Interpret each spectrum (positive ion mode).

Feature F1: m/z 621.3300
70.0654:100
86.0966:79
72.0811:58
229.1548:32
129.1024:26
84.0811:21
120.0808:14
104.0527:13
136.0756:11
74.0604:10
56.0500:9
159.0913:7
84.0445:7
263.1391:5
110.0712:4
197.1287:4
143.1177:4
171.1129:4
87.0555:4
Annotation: Low-mass fragments fit 159.0913 C10H11N2+, 120.0808 C8H10N+, 86.0966 C5H12N+, 84.0811 C5H10N+, 84.0445 C4H6NO+, 74.0604 C3H8NO+, 72.0811 C4H10N+, 70.0654 C4H8N+, 56.0500 C3H6N+. RT = 2.5 min

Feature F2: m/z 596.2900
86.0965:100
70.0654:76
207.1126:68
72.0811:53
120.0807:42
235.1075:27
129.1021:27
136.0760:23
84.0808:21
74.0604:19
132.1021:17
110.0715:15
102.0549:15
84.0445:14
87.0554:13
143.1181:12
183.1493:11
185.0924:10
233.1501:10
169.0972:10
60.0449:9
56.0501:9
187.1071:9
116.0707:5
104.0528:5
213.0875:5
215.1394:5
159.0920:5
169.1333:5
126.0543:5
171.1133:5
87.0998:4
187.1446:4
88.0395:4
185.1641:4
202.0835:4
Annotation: Low-mass fragments fit 159.0920 C10H11N2+, 136.0760 C8H10NO+, 120.0807 C8H10N+, 116.0707 C5H10NO2+, 102.0549 C4H8NO2+, 87.0554 C3H7N2O+, 86.0965 C5H12N+, 84.0808 C5H10N+, 84.0445 C4H6NO+, 74.0604 C3H8NO+, 72.0811 C4H10N+, 70.0654 C4H8N+, 60.0449 C2H6NO+, 56.0501 C3H6N+. RT = 2.4 min

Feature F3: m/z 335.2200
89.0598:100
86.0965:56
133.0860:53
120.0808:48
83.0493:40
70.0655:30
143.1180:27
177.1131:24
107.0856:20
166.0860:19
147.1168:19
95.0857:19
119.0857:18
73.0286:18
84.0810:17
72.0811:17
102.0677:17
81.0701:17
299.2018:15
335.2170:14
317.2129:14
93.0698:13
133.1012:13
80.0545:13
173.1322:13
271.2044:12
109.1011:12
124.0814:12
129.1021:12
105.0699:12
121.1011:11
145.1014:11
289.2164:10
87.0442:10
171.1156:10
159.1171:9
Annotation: Neutral losses: CH2O2 + H2O to 271.2044. Low-mass fragments fit 173.1322 C13H17+, 159.1171 C12H15+, 147.1168 C11H15+, 145.1014 C11H13+, 133.1012 C10H13+, 121.1011 C9H13+, 120.0808 C8H10N+, 119.0857 C9H11+, 109.1011 C8H13+, 107.0856 C8H11+, 105.0699 C8H9+, 95.0857 C7H11+, 93.0698 C7H9+, 89.0598 C4H9O2+, 87.0442 C4H7O2+, 86.0965 C5H12N+, 84.0810 C5H10N+, 81.0701 C6H9+, 73.0286 C3H5O2+, 72.0811 C4H10N+, 70.0655 C4H8N+. RT = 2.6 min

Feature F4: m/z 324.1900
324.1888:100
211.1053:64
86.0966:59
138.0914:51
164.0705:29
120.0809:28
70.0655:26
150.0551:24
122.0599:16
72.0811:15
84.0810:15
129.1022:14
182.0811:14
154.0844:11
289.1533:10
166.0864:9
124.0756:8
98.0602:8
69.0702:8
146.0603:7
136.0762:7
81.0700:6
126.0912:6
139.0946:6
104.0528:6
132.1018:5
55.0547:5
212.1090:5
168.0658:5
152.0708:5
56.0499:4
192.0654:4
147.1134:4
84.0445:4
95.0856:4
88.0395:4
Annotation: Ion C14H27N3NaO4+, likely [M+Na]+ of C14H27N3O4; structure open. RT = 2.3 min.
Annotated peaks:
  55.0547 C4H7+
  56.0499 C3H6N+
  69.0702 C5H9+
  70.0655 C4H8N+
  72.0811 C4H10N+
  81.0700 C6H9+
  84.0445 C4H6NO+
  84.0810 C5H10N+
  86.0966 C5H12N+
  88.0395 C3H6NO2+
  95.0856 C7H11+
  98.0602 C5H8NO+
  120.0809 C8H10N+
  122.0599 C7H8NO+
  124.0756 C7H10NO+
  126.0912 C7H12NO+
  129.1022 C6H13N2O+
  132.1018 C6H14NO2+
  136.0762 C8H10NO+
  138.0914 C8H12NO+
  146.0603 C9H8NO+
  147.1134 C6H15N2O2+
  150.0551 C8H8NO2+
  152.0708 C8H10NO2+
  154.0844 C6H13NNaO2+
  164.0705 C9H10NO2+
  166.0864 C9H12NO2+
  168.0658 C8H10NO3+
  182.0811 C9H12NO3+
  211.1053 C8H16N2NaO3+
  324.1888 C14H27N3NaO4+ (precursor)

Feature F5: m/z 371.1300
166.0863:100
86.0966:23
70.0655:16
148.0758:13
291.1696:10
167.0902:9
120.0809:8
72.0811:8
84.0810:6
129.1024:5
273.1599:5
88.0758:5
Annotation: Low-mass fragments fit 120.0809 C8H10N+, 86.0966 C5H12N+, 84.0810 C5H10N+, 72.0811 C4H10N+, 70.0655 C4H8N+. RT = 2.6 min

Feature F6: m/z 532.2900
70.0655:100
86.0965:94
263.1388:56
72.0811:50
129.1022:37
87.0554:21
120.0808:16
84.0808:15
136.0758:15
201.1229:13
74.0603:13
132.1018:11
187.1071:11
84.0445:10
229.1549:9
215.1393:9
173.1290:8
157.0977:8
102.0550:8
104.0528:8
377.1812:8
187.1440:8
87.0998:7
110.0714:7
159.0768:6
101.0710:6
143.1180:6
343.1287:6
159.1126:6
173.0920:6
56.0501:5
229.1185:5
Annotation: Low-mass fragments fit 173.0920 C7H13N2O3+, 120.0808 C8H10N+, 102.0550 C4H8NO2+, 101.0710 C4H9N2O+, 87.0554 C3H7N2O+, 86.0965 C5H12N+, 84.0808 C5H10N+, 84.0445 C4H6NO+, 74.0603 C3H8NO+, 72.0811 C4H10N+, 70.0655 C4H8N+, 56.0501 C3H6N+. RT = 2.4 min

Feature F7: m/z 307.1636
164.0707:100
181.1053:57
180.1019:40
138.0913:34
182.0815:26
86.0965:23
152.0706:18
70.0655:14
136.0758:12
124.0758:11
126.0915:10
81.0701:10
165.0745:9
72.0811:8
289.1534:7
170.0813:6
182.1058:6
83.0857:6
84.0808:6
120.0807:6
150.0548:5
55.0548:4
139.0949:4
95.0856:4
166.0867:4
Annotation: Tentative composition C16H23N2O4+. This scan alone may not settle the call. RT = 2.5 min.
Annotated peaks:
  55.0548 C4H7+
  70.0655 C4H8N+
  72.0811 C4H10N+
  81.0701 C6H9+
  83.0857 C6H11+
  84.0808 C5H10N+
  86.0965 C5H12N+
  95.0856 C7H11+
  120.0807 C8H10N+
  124.0758 C7H10NO+
  126.0915 C7H12NO+
  136.0758 C8H10NO+
  138.0913 C8H12NO+
  150.0548 C8H8NO2+
  152.0706 C8H10NO2+
  164.0707 C9H10NO2+
  166.0867 C9H12NO2+
  170.0813 C8H12NO3+
  180.1019 C10H14NO2+
  182.0815 C9H12NO3+
  289.1534 C16H21N2O3+ loss of H2O

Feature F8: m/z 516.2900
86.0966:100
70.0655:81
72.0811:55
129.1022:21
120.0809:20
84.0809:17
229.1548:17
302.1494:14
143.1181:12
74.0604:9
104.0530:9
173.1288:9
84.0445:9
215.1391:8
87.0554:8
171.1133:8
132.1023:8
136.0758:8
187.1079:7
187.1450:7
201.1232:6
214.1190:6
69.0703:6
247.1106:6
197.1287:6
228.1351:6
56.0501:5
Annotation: Low-mass fragments fit 132.1023 C6H14NO2+, 120.0809 C8H10N+, 87.0554 C3H7N2O+, 86.0966 C5H12N+, 84.0809 C5H10N+, 84.0445 C4H6NO+, 74.0604 C3H8NO+, 72.0811 C4H10N+, 70.0655 C4H8N+, 69.0703 C5H9+, 56.0501 C3H6N+. RT = 2.6 min

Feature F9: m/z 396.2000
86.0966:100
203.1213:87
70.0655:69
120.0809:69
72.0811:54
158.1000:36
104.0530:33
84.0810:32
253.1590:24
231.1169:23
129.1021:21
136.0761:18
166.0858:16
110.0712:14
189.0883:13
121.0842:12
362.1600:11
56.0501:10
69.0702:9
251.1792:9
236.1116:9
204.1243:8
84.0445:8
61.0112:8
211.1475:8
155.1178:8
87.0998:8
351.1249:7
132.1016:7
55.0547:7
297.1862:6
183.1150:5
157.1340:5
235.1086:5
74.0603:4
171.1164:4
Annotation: Low-mass fragments fit 136.0761 C8H10NO+, 120.0809 C8H10N+, 86.0966 C5H12N+, 84.0810 C5H10N+, 84.0445 C4H6NO+, 72.0811 C4H10N+, 70.0655 C4H8N+, 69.0702 C5H9+, 56.0501 C3H6N+, 55.0547 C4H7+. RT = 2.5 min

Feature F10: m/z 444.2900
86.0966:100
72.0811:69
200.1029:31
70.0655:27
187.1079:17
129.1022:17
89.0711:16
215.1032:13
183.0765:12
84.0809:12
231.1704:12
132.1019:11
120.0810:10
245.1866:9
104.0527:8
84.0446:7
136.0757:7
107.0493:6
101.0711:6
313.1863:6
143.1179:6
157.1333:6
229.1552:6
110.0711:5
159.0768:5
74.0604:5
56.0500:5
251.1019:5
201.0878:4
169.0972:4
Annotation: Low-mass fragments fit 120.0810 C8H10N+, 110.0711 C5H8N3+, 101.0711 C4H9N2O+, 89.0711 C3H9N2O+, 86.0966 C5H12N+, 84.0809 C5H10N+, 84.0446 C4H6NO+, 72.0811 C4H10N+, 70.0655 C4H8N+. RT = 2.3 min

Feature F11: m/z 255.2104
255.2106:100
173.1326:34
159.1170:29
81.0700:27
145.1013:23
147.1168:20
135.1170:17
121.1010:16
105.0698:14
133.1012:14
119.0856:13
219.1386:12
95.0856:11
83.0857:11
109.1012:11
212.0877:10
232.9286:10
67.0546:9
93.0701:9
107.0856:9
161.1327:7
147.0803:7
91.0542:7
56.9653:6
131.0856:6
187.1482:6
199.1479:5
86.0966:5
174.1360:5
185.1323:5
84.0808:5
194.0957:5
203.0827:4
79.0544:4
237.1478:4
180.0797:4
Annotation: Neutral losses: C4H8 to 199.1479, C5H8 to 187.1482. Low-mass fragments fit 173.1326 C13H17+, 161.1327 C12H17+, 159.1170 C12H15+, 147.1168 C11H15+, 145.1013 C11H13+, 135.1170 C10H15+, 133.1012 C10H13+, 131.0856 C10H11+, 121.1010 C9H13+, 119.0856 C9H11+, 109.1012 C8H13+, 107.0856 C8H11+, 105.0698 C8H9+, 95.0856 C7H11+, 93.0701 C7H9+, 91.0542 C7H7+, 83.0857 C6H11+, 81.0700 C6H9+, 79.0544 C6H7+, 67.0546 C5H7+. RT = 2.4 min

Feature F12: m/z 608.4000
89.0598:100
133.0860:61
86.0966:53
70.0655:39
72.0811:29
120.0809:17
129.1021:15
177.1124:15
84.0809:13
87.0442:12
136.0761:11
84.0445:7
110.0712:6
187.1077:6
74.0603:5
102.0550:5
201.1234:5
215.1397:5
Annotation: Low-mass fragments fit 136.0761 C8H10NO+, 120.0809 C8H10N+, 102.0550 C4H8NO2+, 89.0598 C4H9O2+, 87.0442 C4H7O2+, 86.0966 C5H12N+, 84.0809 C5H10N+, 84.0445 C4H6NO+, 74.0603 C3H8NO+, 72.0811 C4H10N+, 70.0655 C4H8N+. RT = 2.5 min

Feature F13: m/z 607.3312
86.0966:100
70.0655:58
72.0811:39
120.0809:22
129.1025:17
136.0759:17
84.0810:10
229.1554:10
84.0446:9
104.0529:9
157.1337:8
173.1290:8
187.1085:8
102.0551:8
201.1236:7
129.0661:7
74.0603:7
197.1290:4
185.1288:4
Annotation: Low-mass fragments fit 120.0809 C8H10N+, 102.0551 C4H8NO2+, 86.0966 C5H12N+, 84.0810 C5H10N+, 84.0446 C4H6NO+, 74.0603 C3H8NO+, 72.0811 C4H10N+, 70.0655 C4H8N+. RT = 2.6 min

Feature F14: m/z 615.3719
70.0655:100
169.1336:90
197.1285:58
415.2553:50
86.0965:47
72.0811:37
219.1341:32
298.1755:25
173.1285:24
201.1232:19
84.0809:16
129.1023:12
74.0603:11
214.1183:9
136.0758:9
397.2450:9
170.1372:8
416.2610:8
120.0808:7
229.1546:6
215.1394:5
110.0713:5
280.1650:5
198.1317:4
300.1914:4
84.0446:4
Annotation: Low-mass fragments fit 120.0808 C8H10N+, 86.0965 C5H12N+, 84.0809 C5H10N+, 74.0603 C3H8NO+, 72.0811 C4H10N+, 70.0655 C4H8N+. RT = 2.4 min

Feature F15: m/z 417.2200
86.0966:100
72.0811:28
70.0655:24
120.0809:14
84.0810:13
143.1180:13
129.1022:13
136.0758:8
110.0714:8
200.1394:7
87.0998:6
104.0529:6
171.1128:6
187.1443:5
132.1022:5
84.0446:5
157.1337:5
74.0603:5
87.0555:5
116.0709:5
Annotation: Low-mass fragments fit 132.1022 C6H14NO2+, 120.0809 C8H10N+, 86.0966 C5H12N+, 84.0810 C5H10N+, 84.0446 C4H6NO+, 72.0811 C4H10N+, 70.0655 C4H8N+. Tentative formulas, best first: C23H33N2O3S+ 0.16. RT = 2.3 min

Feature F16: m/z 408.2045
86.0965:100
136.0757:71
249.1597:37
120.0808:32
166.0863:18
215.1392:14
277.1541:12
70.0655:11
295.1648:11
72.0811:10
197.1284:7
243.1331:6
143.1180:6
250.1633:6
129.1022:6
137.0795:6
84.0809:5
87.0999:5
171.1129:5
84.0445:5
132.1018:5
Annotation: Low-mass fragments fit 120.0808 C8H10N+, 86.0965 C5H12N+, 84.0809 C5H10N+, 72.0811 C4H10N+, 70.0655 C4H8N+. Tentative formulas, best first: C20H31N3O4P+ 0.21. RT = 2.5 min

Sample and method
Source: Rattus norvegicus
Instrument: Q Exactive
Preparation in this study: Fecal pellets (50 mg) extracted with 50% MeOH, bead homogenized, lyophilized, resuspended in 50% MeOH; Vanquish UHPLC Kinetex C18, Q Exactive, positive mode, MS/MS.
Material: feces
Dataset: ONR RatStudy
